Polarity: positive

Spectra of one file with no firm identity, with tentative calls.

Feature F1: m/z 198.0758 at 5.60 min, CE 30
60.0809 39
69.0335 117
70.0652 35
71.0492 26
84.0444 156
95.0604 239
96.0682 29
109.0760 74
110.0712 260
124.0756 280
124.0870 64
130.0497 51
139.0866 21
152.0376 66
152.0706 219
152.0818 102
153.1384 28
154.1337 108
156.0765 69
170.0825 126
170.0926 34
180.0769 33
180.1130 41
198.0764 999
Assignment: Ion formula probably C9H12NO4+. May be an in-source fragment.

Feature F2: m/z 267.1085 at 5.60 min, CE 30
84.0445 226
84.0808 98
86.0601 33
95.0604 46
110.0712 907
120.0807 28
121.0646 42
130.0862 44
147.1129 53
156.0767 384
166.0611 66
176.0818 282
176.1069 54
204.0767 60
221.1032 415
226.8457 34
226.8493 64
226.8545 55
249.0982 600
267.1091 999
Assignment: Tentatively O=C1CCC(C(=O)NC(Cc2cnc[nH]2)C(=O)O)N1 or a related isomer (C11H14N4O4, [M+H]+). Class: Carboxylic acids and derivatives. Estimated probability 0.60.
Annotated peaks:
  m/z 267.1091 C11H15N4O4+ precursor
  m/z 249.0982 C11H13N4O3+ loss of H2O
  m/z 221.1032 C10H13N4O2+ loss of CH2O2
  m/z 204.0767 C10H10N3O2+ loss of CH5NO2
  m/z 176.0818 C9H10N3O+ loss of C2H5NO3
  m/z 166.0611 C7H8N3O2+ loss of C4H7NO2
  m/z 156.0767 C6H10N3O2+ loss of C5H5NO2
  m/z 130.0862 C6H12NO2+ loss of C5H3N3O2
  m/z 121.0646 C8H9O+ loss of C3H6N4O3
  m/z 110.0712 C5H8N3+ loss of C6H7NO4
  m/z 95.0604 C5H7N2+ loss of C6H8N2O4
  m/z 84.0808 C5H10N+ loss of C6H5N3O4
  m/z 84.0445 C4H6NO+ loss of C7H9N3O3
Candidates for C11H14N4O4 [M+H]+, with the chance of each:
  O=C1CCC(C(=O)NC(Cc2cnc[nH]2)C(=O)O)N1 (60%)
  not listed (40%)

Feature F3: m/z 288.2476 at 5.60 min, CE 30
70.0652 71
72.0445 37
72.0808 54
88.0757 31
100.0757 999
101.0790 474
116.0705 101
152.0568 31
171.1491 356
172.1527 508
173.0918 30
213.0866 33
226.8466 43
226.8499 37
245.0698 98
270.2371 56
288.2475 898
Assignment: [M+H]+ of C14H30N4O2; best candidate, uncertain: N1,N12-Diacetylspermine, CC(=O)NCCCNCCCCNCCCNC(C)=O. The selected precursor is its M+1 isotope peak. Estimated probability 0.62.
